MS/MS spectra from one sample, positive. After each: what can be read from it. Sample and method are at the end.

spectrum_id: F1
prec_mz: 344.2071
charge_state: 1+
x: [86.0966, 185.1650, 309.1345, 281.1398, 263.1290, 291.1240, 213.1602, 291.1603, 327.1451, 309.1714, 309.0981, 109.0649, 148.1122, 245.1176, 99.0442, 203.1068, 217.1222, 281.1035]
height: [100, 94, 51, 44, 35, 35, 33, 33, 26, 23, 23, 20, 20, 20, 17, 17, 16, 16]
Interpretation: Ion formula probably C17H30NO6+. It comes off at 254 s.

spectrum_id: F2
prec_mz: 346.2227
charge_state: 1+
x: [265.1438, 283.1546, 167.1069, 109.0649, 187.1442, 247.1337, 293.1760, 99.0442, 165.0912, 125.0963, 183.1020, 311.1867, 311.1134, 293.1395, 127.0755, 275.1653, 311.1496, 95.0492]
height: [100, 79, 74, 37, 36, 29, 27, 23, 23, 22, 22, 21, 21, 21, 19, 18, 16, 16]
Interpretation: Likely formula C17H28O6 ([M+NH4]+, ion C17H32NO6+). Estimated probability 0.72. It comes off at 245 s.
Fragment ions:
  m/z 95.0492 C6H7O+
  m/z 99.0442 C5H7O2+
  m/z 109.0649 C7H9O+
  m/z 125.0963 C8H13O+
  m/z 127.0755 C7H11O2+
  m/z 165.0912 C10H13O2+ (C7H19NO4 lost)
  m/z 167.1069 C10H15O2+ (C7H17NO4 lost)
  m/z 183.1020 C10H15O3+ (C7H17NO3 lost)
  m/z 247.1337 C15H19O3+ (C2H13NO3 lost)
  m/z 265.1438 C15H21O4+ (C2H11NO2 lost)
  m/z 275.1653 C17H23O3+ (H9NO3 lost)
  m/z 283.1546 C15H23O5+ (C2H9NO lost)
  m/z 293.1760 C17H25O4+ (2 H2O + NH3 lost)

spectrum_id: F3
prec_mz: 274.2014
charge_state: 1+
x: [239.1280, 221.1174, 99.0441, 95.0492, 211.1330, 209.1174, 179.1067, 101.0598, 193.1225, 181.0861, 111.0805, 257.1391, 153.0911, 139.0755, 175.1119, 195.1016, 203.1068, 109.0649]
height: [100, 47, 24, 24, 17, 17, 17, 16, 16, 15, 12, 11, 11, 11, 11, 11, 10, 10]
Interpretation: Ion formula C14H28NO4+; adduct and structure open. Much of the strong signal is not assigned to this ion. It comes off at 241 s.

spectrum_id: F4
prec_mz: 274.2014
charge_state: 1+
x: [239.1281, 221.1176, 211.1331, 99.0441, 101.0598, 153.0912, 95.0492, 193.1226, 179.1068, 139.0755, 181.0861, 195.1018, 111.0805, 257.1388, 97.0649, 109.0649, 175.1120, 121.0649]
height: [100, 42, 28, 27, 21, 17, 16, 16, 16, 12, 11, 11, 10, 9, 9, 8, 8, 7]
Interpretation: Ion formula C14H28NO4+; adduct and structure open. Much of the strong signal is not assigned to this ion. It comes off at 247 s.

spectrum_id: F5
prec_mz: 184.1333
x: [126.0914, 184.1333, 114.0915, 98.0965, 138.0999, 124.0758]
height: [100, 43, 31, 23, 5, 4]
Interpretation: Likely formula C10H17NO2 ([M+H]+, ion C10H18NO2+). Estimated probability 0.80. It comes off at 245 s.
Fragment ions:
  m/z 98.0965 C6H12N+ (C4H6O2 lost)
  m/z 114.0915 C6H12NO+ (C4H6O lost)
  m/z 126.0914 C7H12NO+ (C3H6O lost)
  m/z 184.1333 C10H18NO2+ (precursor)
Possible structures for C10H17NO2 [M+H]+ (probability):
  1-(3-oxobutyl)azepan-2-one, CC(=O)CCN1CCCCCC1=O 32%
  something else 68%

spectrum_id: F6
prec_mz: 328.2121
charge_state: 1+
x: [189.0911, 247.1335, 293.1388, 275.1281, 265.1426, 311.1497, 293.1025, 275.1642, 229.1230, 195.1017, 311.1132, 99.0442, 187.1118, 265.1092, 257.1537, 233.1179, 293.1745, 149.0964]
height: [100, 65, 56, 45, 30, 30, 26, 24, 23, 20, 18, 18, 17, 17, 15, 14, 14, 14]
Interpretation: Ion formula probably C17H30NO5+. It comes off at 262 s.

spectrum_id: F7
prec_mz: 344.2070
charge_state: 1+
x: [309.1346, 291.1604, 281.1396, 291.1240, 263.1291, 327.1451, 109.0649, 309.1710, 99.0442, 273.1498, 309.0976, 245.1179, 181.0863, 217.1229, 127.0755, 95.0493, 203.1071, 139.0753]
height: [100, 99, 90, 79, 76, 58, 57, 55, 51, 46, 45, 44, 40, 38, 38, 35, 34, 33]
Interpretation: Likely formula C17H26O6 ([M+NH4]+, ion C17H30NO6+). Estimated probability 0.86. It comes off at 260 s.
Fragment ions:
  m/z 95.0493 C6H7O+
  m/z 99.0442 C5H7O2+
  m/z 109.0649 C7H9O+
  m/z 127.0755 C7H11O2+
  m/z 139.0753 C8H11O2+
  m/z 181.0863 C10H13O3+ (C7H17NO3 lost)
  m/z 217.1229 C14H17O2+ (C3H13NO4 lost)
  m/z 245.1179 C15H17O3+ (C2H13NO3 lost)
  m/z 263.1291 C15H19O4+ (C2H11NO2 lost)
  m/z 273.1498 C17H21O3+ (H9NO3 lost)
  m/z 281.1396 C15H21O5+ (C2H9NO lost)

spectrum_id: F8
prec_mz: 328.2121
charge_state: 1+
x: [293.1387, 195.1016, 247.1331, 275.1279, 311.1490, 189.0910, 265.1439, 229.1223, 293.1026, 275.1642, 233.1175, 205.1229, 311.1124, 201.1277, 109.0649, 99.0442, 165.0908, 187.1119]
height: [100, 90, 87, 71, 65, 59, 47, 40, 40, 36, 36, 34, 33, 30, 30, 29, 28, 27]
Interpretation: Ion formula probably C17H30NO5+. Estimated probability 0.67. It comes off at 268 s.
Fragment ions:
  m/z 99.0442 C5H7O2+
  m/z 109.0649 C7H9O+
  m/z 165.0908 C10H13O2+ (C7H17NO3 lost)
  m/z 195.1016 C11H15O3+ (C6H15NO2 lost)
  m/z 201.1277 C14H17O+ (C3H13NO4 lost)
  m/z 229.1223 C15H17O2+ (C2H13NO3 lost)
  m/z 233.1175 C14H17O3+ (C3H13NO2 lost)
  m/z 247.1331 C15H19O3+ (C2H11NO2 lost)
  m/z 265.1439 C15H21O4+ (C2H9NO lost)
  m/z 275.1642 C17H23O3+ (2 H2O + NH3 lost)

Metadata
Source given for the study: environmental samples
Mass spectrometer: Q Exactive
Study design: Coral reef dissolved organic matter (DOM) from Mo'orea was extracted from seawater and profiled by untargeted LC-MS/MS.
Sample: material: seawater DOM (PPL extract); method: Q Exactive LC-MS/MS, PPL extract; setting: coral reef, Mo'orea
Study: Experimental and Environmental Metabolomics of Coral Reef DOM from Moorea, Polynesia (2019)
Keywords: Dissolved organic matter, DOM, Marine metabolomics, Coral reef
